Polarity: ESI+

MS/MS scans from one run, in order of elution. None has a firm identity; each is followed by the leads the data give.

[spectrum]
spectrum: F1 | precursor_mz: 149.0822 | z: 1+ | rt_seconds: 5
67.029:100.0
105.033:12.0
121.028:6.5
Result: Best ion formula, uncertain: C7H9N4+. The call may need more than this one scan.
Annotated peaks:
67.029 C3H3N2+
Possible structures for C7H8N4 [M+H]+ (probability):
(2,6-dimethylpyrimidin-4-yl)cyanamide, Cc1cc(NC#N)nc(C)n1, p=29%
5,7-dimethyl-[1,2,4]triazolo[1,5-a]pyrimidine, Cc1cc(C)n2ncnc2n1, p=6%
(4,6-Dimethylpyrimidin-2-yl)cyanamide, Cc1cc(C)nc(NC#N)n1, p=4%
something else, p=61%

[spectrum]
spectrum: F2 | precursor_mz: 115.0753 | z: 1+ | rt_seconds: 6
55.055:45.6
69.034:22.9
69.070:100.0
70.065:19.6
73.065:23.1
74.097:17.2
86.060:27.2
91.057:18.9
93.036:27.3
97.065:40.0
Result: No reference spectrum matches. No confident formula. Precursor loses H2O to 97.065, C2H2O to 73.065, CH2O2 to 69.070, C2H4O2 to 55.055. Small ions: 86.060 C4H8NO+, 70.065 C4H8N+, 69.070 C5H9+, 55.055 C4H7+. Commonly read as 70.065 (proline immonium), though other structures fit.

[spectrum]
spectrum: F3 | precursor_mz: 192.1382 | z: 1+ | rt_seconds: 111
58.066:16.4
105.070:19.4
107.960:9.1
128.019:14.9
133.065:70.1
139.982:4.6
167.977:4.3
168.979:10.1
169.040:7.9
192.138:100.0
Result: Best ion formula, uncertain: C12H18NO+. This scan alone may not settle the call.
Annotated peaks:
192.138 precursor
133.065 C9H9O+
105.070 C8H9+
58.066 C3H8N+
Possible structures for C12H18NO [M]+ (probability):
(4-acetylphenyl)methyl-trimethylazanium, CC(=O)c1ccc(C[N+](C)(C)C)cc1, p=30%
something else, p=70%

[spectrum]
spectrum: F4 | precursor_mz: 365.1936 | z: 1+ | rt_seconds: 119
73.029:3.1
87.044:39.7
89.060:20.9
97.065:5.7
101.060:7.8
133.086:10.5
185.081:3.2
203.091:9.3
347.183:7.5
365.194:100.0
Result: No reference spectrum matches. Ranked ion formulas (unconfirmed): C20H29O6+ (score 0.67, explains 88%); C15H29N2O8+ (score 0.13, explains 94%); C18H30NaO6+ (score 0.12, explains 94%). The first would be C20H28O6 as [M+H]+. If C20H29O6+: peaks explained: 347.183 C20H27O5+, 203.091 C9H15O5+, 185.081 C9H13O4+, 133.086 C6H13O3+, 101.060 C5H9O2+, 97.065 C6H9O+, 89.060 C4H9O2+, 87.044 C4H7O2+, 73.029 C3H5O2+. Precursor loses H2O to 347.183.

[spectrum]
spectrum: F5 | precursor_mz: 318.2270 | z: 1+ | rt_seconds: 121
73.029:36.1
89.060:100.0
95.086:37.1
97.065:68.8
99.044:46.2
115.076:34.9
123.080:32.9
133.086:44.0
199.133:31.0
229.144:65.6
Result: Best ion formula, uncertain: C16H32NO5+. The call may need more than this one scan.
Annotated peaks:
229.144 C12H21O4+
199.133 C11H19O3+
133.086 C6H13O3+
123.080 C8H11O+
115.076 C6H11O2+
99.044 C5H7O2+
97.065 C6H9O+
95.086 C7H11+
89.060 C4H9O2+
73.029 C3H5O2+

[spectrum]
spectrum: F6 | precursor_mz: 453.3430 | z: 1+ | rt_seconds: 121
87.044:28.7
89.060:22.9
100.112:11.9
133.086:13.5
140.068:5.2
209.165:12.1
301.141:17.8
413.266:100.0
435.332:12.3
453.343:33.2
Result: The ion is C24H45N4O4+. This scan alone may not settle the call.

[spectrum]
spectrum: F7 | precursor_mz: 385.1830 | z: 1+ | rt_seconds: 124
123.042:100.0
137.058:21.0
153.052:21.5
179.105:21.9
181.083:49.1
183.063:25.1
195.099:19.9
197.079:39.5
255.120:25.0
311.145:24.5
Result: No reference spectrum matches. Ranked ion formulas (unconfirmed): C17H30NaO8+ (score 0.14, explains 100%).

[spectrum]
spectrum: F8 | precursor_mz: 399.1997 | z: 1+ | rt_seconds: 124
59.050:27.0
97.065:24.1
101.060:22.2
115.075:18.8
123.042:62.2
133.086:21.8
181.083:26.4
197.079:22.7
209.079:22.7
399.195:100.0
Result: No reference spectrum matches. Ranked ion formulas (unconfirmed): C18H32NaO8+ (score 0.10, explains 100%). Small ions: 59.050 C3H7O+.

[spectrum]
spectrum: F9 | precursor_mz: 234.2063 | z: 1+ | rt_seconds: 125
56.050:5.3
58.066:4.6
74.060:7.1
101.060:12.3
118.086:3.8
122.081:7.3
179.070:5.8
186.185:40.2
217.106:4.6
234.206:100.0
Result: Likely formula C12H27NO3 ([M+H]+, ion C12H28NO3+). Class: Organonitrogen compounds.
Annotated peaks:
234.206 precursor
186.185 C11H24NO+
122.081 C4H12NO3+
118.086 C5H12NO2+
101.060 C5H9O2+
74.060 C3H8NO+
58.066 C3H8N+
56.050 C3H6N+
Possible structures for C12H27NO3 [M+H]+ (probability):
N,N-bis(2-hydroxyethyl)octan-1-amine oxide, CCCCCCCC[N+]([O-])(CCO)CCO, p=52%
CCCCC(CC)C[N+]([O-])(CCO)CCO (in silico), p=3%
something else, p=45%

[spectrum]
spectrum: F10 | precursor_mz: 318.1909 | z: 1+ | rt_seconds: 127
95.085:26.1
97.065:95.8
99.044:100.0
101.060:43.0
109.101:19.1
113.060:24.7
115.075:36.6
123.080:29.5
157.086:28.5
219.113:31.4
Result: Likely formula C15H24O6 ([M+NH4]+, ion C15H28NO6+).
Annotated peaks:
157.086 C8H13O3+
123.080 C8H11O+
115.075 C6H11O2+
113.060 C6H9O2+
109.101 C8H13+
101.060 C5H9O2+
99.044 C5H7O2+
97.065 C6H9O+
95.085 C7H11+
Possible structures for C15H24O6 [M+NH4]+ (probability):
CC=COC1C(C2COC(C)(C)O2)OC2OC(C)(C)OC21, p=11%
something else, p=89%

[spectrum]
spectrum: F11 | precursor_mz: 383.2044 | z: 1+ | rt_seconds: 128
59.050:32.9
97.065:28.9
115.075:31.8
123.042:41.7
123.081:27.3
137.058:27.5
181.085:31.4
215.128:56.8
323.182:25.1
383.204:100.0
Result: Best ion formula, uncertain: C18H32NaO7+. The call may need more than this one scan.
Annotated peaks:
383.204 precursor
323.182 C16H28NaO5+
215.128 C11H19O4+
137.058 C6H10NaO2+
123.081 C8H11O+
123.042 C5H8NaO2+
115.075 C6H11O2+
97.065 C6H9O+
59.050 C3H7O+
Possible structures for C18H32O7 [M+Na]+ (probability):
Tributyl citrate, CCCCOC(=O)CC(O)(CC(=O)OCCCC)C(=O)OCCCC, p=32%
tris(2-methylpropyl) 2-hydroxypropane-1,2,3-tricarboxylate, CC(C)COC(=O)CC(O)(CC(=O)OCC(C)C)C(=O)OCC(C)C, p=5%
dibutyl 2-(1-butylperoxyethenyl)-2-hydroxybutanedioate, C=C(OOCCCC)C(O)(CC(=O)OCCCC)C(=O)OCCCC, p=5%
something else, p=58%

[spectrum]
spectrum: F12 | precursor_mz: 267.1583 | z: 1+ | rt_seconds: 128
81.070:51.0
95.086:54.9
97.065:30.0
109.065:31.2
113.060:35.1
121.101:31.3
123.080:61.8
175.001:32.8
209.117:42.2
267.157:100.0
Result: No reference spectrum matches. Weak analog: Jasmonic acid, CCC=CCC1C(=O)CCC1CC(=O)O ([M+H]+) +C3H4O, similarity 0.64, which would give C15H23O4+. Ranked ion formulas (unconfirmed): C15H23O4+ (score 0.82, explains 90%). If C15H23O4+: fragments: 209.117 C12H17O3+, 123.080 C8H11O+, 121.101 C9H13+, 113.060 C6H9O2+, 109.065 C7H9O+, 97.065 C6H9O+, 95.086 C7H11+, 81.070 C6H9+. Precursor loses C6H10O4 to 121.101.

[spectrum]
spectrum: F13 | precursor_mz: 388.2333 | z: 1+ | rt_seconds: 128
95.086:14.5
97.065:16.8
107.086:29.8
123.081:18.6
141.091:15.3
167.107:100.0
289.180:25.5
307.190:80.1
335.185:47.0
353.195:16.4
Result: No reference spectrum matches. Ranked ion formulas (unconfirmed): C19H34NO7+ (score 0.65, explains 93%). If C19H34NO7+: fragments: 353.195 C19H29O6+, 335.185 C19H27O5+, 307.190 C18H27O4+, 289.180 C18H25O3+, 167.107 C10H15O2+, 141.091 C8H13O2+, 123.081 C8H11O+, 107.086 C8H11+, 97.065 C6H9O+, 95.086 C7H11+. Precursor loses H2O + NH3 to 353.195.

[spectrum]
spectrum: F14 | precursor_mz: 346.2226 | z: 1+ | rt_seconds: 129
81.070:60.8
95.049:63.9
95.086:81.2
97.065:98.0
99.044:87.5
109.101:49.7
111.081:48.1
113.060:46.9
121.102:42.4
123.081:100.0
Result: Likely formula C17H28O6 ([M+NH4]+, ion C17H32NO6+).
Annotated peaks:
123.081 C8H11O+
121.102 C9H13+
113.060 C6H9O2+
111.081 C7H11O+
109.101 C8H13+
99.044 C5H7O2+
97.065 C6H9O+
95.086 C7H11+
95.049 C6H7O+
81.070 C6H9+

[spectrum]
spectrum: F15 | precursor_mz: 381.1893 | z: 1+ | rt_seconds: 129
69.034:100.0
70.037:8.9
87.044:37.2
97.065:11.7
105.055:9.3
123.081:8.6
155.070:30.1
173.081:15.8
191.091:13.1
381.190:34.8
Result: Likely formula C18H30O7 ([M+Na]+, ion C18H30NaO7+). Another ion of the same compound would help confirm this.
Annotated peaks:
381.190 precursor
191.091 C8H15O5+
173.081 C8H13O4+
155.070 C8H11O3+
123.081 C8H11O+
105.055 C4H9O3+
97.065 C6H9O+
87.044 C4H7O2+
69.034 C4H5O+

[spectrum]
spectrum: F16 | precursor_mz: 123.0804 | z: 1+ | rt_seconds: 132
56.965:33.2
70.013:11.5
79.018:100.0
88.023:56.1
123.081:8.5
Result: Best ion formula, uncertain: C8H11O+. This scan alone may not settle the call. Some main peaks are unassigned, so the spectrum may be mixed.

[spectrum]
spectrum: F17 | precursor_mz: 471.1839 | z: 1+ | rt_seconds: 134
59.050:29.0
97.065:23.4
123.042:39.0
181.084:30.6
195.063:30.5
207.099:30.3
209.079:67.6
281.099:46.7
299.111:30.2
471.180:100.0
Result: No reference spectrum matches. Ranked ion formulas (unconfirmed): C20H32NaO11+ (score 0.22, explains 100%). Small ions: 59.050 C3H7O+.

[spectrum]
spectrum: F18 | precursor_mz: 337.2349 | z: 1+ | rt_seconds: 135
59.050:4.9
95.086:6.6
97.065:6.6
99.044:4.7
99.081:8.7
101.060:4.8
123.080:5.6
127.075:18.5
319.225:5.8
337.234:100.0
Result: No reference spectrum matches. Ranked ion formulas (unconfirmed): C20H33O4+ (score 0.68, explains 86%); C18H34NaO4+ (score 0.18, explains 100%). If C20H33O4+: main product ions: 127.075 C7H11O2+, 123.080 C8H11O+, 101.060 C5H9O2+, 99.081 C6H11O+, 99.044 C5H7O2+, 97.065 C6H9O+, 95.086 C7H11+, 59.050 C3H7O+. Precursor loses H2O to 319.225.

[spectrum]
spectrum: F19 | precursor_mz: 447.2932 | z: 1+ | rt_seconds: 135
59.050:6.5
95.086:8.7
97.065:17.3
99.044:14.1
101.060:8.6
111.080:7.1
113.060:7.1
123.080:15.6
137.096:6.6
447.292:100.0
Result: [M+Na]+ of C21H44O8, probably PPG (7), CC(O)COC(C)COC(C)COC(C)COC(C)COC(C)COC(C)CO. Class: Organooxygen compounds. Another ion of the same compound would help confirm this.
Annotated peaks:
447.292 precursor
137.096 C9H13O+
123.080 C8H11O+
113.060 C6H9O2+
111.080 C7H11O+
101.060 C5H9O2+
99.044 C5H7O2+
97.065 C6H9O+
95.086 C7H11+
59.050 C3H7O+

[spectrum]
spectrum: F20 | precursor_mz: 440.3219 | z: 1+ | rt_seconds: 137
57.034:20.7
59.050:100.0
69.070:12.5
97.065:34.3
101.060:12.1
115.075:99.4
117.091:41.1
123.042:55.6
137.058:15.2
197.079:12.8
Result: Likely formula C21H42O8 ([M+NH4]+, ion C21H46NO8+). Class: Organooxygen compounds. This scan alone may not settle the call.
Annotated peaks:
117.091 C6H13O2+
115.075 C6H11O2+
101.060 C5H9O2+
97.065 C6H9O+
69.070 C5H9+
59.050 C3H7O+
57.034 C3H5O+
Possible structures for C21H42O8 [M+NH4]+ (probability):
CC(O)COC(C)COC(C)COC(C)COC(C)COC(C)COCC1CO1 (in silico), p=9%
CC(=O)COC(C)COC(C)COC(C)COC(C)COC(C)COC(C)CO (in silico), p=3%
something else, p=88%

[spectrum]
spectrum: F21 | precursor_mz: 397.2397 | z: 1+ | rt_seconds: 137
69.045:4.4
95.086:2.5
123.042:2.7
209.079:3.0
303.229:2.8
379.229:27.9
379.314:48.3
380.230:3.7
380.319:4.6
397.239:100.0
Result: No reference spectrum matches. No confident formula. Precursor loses H2O to 379.229. Small ions: 95.086 C7H11+, 69.045 C3H5N2+.

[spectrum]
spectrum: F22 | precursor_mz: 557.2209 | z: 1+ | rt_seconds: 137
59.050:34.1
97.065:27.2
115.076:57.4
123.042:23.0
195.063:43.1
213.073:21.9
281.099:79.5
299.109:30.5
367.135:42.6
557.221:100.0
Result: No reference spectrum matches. Ranked ion formulas (unconfirmed): C24H38NaO13+ (score 0.15, explains 93%). Small ions: 59.050 C3H7O+.

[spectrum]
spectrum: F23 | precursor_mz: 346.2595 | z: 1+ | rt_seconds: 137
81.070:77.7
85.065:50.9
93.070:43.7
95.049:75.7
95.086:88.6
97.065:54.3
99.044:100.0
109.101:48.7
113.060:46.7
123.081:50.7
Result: Best ion formula, uncertain: C18H36NO5+. This scan alone may not settle the call.
Annotated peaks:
123.081 C8H11O+
113.060 C6H9O2+
109.101 C8H13+
99.044 C5H7O2+
97.065 C6H9O+
95.086 C7H11+
95.049 C6H7O+
93.070 C7H9+
85.065 C5H9O+
81.070 C6H9+

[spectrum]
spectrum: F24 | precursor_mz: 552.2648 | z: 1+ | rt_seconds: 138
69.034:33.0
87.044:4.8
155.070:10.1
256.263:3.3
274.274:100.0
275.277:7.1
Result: Likely formula C23H39N5O9 ([M+Na]+, ion C23H39N5NaO9+). Another ion of the same compound would help confirm this.
Annotated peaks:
274.274 C16H36NO2+
155.070 C8H11O3+
87.044 C4H7O2+
69.034 C4H5O+

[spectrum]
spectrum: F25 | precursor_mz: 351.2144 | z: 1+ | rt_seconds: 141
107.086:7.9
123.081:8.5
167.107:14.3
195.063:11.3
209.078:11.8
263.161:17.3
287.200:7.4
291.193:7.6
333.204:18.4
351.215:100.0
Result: Best ion formula, uncertain: C20H31O5+. The call may need more than this one scan.

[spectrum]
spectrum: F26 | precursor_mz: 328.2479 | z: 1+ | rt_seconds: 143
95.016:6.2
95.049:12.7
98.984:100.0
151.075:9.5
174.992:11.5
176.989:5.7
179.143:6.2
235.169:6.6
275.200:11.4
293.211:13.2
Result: Likely formula C18H30O4 ([M+NH4]+, ion C18H34NO4+). Some main peaks are unassigned, so the spectrum may be mixed.

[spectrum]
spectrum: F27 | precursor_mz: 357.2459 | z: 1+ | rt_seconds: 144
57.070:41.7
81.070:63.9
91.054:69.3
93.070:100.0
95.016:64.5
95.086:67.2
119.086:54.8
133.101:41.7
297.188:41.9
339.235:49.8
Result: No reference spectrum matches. Ranked ion formulas (unconfirmed): C20H37O3S+ (score 0.62, explains 100%). If C20H37O3S+: fragments: 339.235 C20H35O2S+, 297.188 C17H29O2S+, 133.101 C10H13+, 119.086 C9H11+, 95.086 C7H11+, 95.016 C2H7O2S+, 93.070 C7H9+, 91.054 C7H7+, 81.070 C6H9+, 57.070 C4H9+. Precursor loses H2O to 339.235.

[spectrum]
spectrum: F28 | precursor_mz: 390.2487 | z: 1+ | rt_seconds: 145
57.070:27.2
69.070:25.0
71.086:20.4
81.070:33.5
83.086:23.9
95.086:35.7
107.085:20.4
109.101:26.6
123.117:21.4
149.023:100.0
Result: Best ion formula, uncertain: C19H36NO7+. The call may need more than this one scan.
Annotated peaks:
149.023 C8H5O3+
123.117 C9H15+
109.101 C8H13+
107.085 C8H11+
95.086 C7H11+
83.086 C6H11+
81.070 C6H9+
71.086 C5H11+
69.070 C5H9+
57.070 C4H9+

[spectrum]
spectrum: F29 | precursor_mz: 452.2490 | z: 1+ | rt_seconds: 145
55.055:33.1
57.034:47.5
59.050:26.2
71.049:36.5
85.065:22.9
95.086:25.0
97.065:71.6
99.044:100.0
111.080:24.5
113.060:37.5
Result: Best ion formula, uncertain: C20H38NO10+. Another ion of the same compound would help confirm this.
Annotated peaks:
113.060 C6H9O2+
111.080 C7H11O+
99.044 C5H7O2+
97.065 C6H9O+
95.086 C7H11+
85.065 C5H9O+
71.049 C4H7O+
59.050 C3H7O+
57.034 C3H5O+
55.055 C4H7+

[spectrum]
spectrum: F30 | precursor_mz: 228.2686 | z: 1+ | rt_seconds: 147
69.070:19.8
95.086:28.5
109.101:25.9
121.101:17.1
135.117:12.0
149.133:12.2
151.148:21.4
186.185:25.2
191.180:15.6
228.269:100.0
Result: Best ion formula, uncertain: C15H34N+.

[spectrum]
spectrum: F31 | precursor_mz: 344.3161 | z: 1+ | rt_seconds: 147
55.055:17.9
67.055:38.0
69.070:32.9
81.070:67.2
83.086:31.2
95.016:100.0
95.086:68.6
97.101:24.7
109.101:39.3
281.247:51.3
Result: Likely formula C20H38O3 ([M+NH4]+, ion C20H42NO3+).
Annotated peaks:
281.247 C18H33O2+
109.101 C8H13+
97.101 C7H13+
95.086 C7H11+
83.086 C6H11+
81.070 C6H9+
69.070 C5H9+
67.055 C5H7+
55.055 C4H7+

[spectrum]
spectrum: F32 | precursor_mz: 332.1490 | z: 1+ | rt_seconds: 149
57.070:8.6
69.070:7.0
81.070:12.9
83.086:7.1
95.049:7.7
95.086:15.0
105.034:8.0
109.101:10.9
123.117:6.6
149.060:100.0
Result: [M+NH4]+ of C18H18O5; probably Diethylene glycol dibenzoate, O=C(OCCOCCOC(=O)c1ccccc1)c1ccccc1 or a near isomer.
Annotated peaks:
149.060 C9H9O2+
123.117 C9H15+
109.101 C8H13+
105.034 C7H5O+
95.086 C7H11+
95.049 C6H7O+
83.086 C6H11+
81.070 C6H9+
69.070 C5H9+
57.070 C4H9+
Possible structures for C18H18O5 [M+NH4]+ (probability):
Diethylene glycol dibenzoate, O=C(OCCOCCOC(=O)c1ccccc1)c1ccccc1, p=33%
something else, p=67%

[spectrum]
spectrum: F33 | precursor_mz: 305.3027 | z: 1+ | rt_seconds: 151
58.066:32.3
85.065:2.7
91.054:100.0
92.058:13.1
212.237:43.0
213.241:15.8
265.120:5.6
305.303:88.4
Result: [M]+ of C21H38N; probably Benzododecinium, CCCCCCCCCCCC[N+](C)(C)Cc1ccccc1 or a near isomer. The selected precursor is its M+1 isotope peak.

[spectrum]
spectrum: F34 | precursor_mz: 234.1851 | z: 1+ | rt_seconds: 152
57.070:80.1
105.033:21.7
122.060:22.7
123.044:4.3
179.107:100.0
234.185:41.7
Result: Likely formula C15H23NO ([M+H]+, ion C15H24NO+).
Annotated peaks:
234.185 precursor
122.060 C7H8NO+
105.033 C7H5O+
57.070 C4H9+
Possible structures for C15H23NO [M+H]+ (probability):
N-octylbenzamide, CCCCCCCCNC(=O)c1ccccc1, p=12%
N,N-dibutylbenzamide, CCCCN(CCCC)C(=O)c1ccccc1, p=10%
something else, p=78%
